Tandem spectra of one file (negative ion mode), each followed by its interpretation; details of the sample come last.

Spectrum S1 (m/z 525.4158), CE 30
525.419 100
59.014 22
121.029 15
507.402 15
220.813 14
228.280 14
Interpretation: Ion formula probably C31H57O6-. A better scan would help confirm this. Eluted at 3.6 min.

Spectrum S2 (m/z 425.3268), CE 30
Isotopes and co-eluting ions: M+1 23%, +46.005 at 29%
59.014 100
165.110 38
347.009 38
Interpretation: Ion formula probably C25H45O5-. Eluted at 3.6 min.
Fragment ions: 59.014 C2H3O2-

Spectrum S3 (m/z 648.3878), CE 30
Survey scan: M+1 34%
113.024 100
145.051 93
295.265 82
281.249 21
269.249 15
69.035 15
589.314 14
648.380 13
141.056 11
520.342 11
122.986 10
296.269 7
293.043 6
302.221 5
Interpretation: A weak lead: PC 24:2;O2, C32H60NO10P, [M-H]-. Eluted at 3.6 min.
Fragment ions: 69.035 C4H5O- | 113.024 C5H5O3- | 122.986 C2H4O4P- | 141.056 C7H9O3- | 145.051 C6H9O4- | 269.249 C17H33O2- | 281.249 C18H33O2- | 293.043 C10H14O8P- | 295.265 C19H35O2- | 520.342 C26H51NO7P- | 589.314 C29H50O10P-

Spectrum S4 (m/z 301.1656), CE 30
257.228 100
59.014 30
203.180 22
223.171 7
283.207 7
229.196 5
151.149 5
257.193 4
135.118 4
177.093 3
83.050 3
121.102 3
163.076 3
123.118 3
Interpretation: Composition C15H25O6-; not identified further. A better scan would help confirm this. The spectrum may be mixed. Eluted at 3.6 min.

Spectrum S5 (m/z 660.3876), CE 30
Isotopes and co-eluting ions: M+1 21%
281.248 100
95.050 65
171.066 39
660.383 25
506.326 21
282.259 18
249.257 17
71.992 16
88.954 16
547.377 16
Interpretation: Ion formula probably C33H59NO10P-. Eluted at 3.6 min.
Fragment ions: 95.050 C6H7O- | 171.066 C8H11O4- | 281.248 C18H33O2- | 506.326 C25H49NO7P- | 547.377 C29H56O7P- | 660.383 precursor

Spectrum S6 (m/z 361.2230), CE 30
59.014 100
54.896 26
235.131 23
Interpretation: Ion formula probably C18H33O7-. The spectrum may be mixed. Eluted at 3.7 min.
Fragment ions: 59.014 C2H3O2-

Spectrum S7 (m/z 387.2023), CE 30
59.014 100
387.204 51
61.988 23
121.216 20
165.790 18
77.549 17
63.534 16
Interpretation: Ion formula probably C19H31O8-. A better scan would help confirm this. The spectrum may be mixed. Eluted at 3.6 min.
Fragment ions: 59.014 C2H3O2- | 387.204 precursor

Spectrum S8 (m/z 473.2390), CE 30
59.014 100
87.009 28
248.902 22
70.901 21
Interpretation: Ion formula probably C23H37O10-. Another ion of the same compound would help confirm this. The spectrum may be mixed. Eluted at 3.6 min.
Fragment ions: 59.014 C2H3O2- | 87.009 C3H3O3-

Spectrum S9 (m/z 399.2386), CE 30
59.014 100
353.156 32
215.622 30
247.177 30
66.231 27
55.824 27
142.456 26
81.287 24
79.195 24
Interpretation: Ion formula probably C21H35O7-. Some main peaks are unassigned, so the spectrum may be mixed. The spectrum may be mixed. Eluted at 3.6 min.

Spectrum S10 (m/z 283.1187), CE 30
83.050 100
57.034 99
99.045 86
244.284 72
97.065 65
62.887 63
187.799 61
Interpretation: Composition C14H19O6-; not identified further. A better scan would help confirm this. The spectrum may be mixed. Eluted at 3.6 min.
Fragment ions: 57.034 C3H5O- | 83.050 C5H7O- | 99.045 C5H7O2-

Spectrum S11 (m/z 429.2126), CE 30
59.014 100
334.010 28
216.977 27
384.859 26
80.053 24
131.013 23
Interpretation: Ion formula probably C21H33O9-. A better scan would help confirm this. The spectrum may be mixed. Eluted at 3.6 min.
Fragment ions: 59.014 C2H3O2-

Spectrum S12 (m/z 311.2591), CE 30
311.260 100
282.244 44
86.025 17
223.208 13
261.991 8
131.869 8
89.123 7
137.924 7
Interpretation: Ion formula probably C19H35O3-. A better scan would help confirm this. The spectrum may be mixed. Eluted at 3.6 min.

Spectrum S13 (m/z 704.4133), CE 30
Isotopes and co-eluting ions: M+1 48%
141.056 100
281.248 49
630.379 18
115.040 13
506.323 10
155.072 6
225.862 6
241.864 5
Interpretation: Ion formula probably C35H63NO11P-. Eluted at 3.6 min.
Fragment ions: 115.040 C5H7O3- | 141.056 C7H9O3- | 155.072 C8H11O3- | 281.248 C18H33O2- | 630.379 C32H57NO9P-

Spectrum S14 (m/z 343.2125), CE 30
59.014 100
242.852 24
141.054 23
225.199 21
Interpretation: Ion formula probably C18H31O6-. The spectrum may be mixed. Eluted at 3.6 min.
Fragment ions: 59.014 C2H3O2-

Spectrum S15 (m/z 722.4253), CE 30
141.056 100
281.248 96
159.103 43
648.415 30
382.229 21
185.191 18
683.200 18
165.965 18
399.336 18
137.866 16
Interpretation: Ion formula probably C35H65NO12P-. Another ion of the same compound would help confirm this. Eluted at 3.6 min.
Fragment ions: 141.056 C7H9O3- | 159.103 C8H15O3- | 185.191 C12H25O- | 281.248 C18H33O2- | 382.229 C28H30O-•

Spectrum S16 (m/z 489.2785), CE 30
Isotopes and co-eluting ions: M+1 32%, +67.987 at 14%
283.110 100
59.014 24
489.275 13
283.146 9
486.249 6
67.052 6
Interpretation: C28H42O5P-; most likely C28H43O5P as [M-H]-. No structure assigned. A better scan would help confirm this. Eluted at 3.6 min.
Fragment ions: 59.014 C2H3O2- | 283.110 C14H20O4P- | 283.146 C15H24O3P- | 489.275 precursor

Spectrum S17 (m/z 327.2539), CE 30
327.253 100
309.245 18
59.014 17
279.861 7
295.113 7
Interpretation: Composition C19H35O4-; not identified further. The spectrum may be mixed. Eluted at 3.7 min.

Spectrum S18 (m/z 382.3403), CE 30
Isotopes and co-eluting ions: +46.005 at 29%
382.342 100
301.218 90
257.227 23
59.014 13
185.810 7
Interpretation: Composition C24H45O3-; not identified further. The selected precursor is its M+1 isotope peak. Eluted at 3.6 min.

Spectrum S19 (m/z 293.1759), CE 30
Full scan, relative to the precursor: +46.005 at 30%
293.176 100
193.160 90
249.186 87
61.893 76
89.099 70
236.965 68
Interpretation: C17H25O4-; most likely C17H26O4 as [M-H]-. No structure assigned. Eluted at 3.6 min.

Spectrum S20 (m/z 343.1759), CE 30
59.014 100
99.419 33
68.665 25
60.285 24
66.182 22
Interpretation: Composition C17H27O7-; not identified further. A better scan would help confirm this. The spectrum may be mixed. Eluted at 3.6 min.

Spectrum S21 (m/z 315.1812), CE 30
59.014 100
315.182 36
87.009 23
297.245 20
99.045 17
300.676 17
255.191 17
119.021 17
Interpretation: Formula: undetermined. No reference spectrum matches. The spectrum may be mixed. Eluted at 3.6 min.

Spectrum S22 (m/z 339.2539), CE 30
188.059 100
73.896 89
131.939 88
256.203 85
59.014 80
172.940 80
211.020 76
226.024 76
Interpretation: Ion formula probably C20H35O4-. The spectrum may be mixed. Eluted at 3.6 min.

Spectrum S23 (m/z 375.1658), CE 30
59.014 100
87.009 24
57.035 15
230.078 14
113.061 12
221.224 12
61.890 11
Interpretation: Ion formula probably C17H27O9-. The spectrum may be mixed. Eluted at 3.7 min.
Fragment ions: 57.035 C3H5O- | 59.014 C2H3O2- | 87.009 C3H3O3- | 113.061 C6H9O2-

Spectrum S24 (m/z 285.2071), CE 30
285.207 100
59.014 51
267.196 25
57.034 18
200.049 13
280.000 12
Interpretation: C16H29O4-; most likely C16H30O4 as [M-H]-. No structure assigned. The spectrum may be mixed. Eluted at 3.7 min.
Fragment ions: 57.034 C3H5O- | 59.014 C2H3O2- | 267.196 C16H27O3- | 285.207 precursor

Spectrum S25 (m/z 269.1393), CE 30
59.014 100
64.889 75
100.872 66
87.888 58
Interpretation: Ion formula probably C14H21O5-. The spectrum may be mixed. Eluted at 3.6 min.

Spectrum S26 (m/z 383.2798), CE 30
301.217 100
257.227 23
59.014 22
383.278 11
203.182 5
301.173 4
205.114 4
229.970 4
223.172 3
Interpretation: Ion formula probably C22H39O5-. A better scan would help confirm this. The spectrum may be mixed. Eluted at 3.6 min.
Fragment ions: 59.014 C2H3O2- | 257.227 C19H29- | 301.217 C20H29O2- | 383.278 precursor

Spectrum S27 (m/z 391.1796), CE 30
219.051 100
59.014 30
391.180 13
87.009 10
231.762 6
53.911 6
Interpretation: Formula candidates: C18H31O7S- 0.41. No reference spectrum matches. Eluted at 3.6 min.

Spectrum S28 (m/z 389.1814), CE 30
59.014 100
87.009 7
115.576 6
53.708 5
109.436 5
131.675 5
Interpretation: Ion formula probably C18H29O9-. The spectrum may be mixed. Eluted at 3.6 min.
Fragment ions: 59.014 C2H3O2- | 87.009 C3H3O3-

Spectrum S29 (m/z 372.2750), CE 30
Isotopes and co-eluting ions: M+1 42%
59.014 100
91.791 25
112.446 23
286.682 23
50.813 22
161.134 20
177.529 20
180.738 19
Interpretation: Ion formula probably C20H38NO5-. Some main peaks are unassigned, so the spectrum may be mixed. Eluted at 3.6 min.

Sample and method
Species: Caenorhabditis elegans
Instrument: Thermo Orbitrap ID-X Tribrid
Run details: medium: NGM plates with OP50, 51 mM NaCl; time: day 1 adult; genotype: osm-8(dr170) mutant; material: whole worms (day 1 adults); method: negative mode lipidomics, C18; sample source: C.Elegans tissue
Dataset: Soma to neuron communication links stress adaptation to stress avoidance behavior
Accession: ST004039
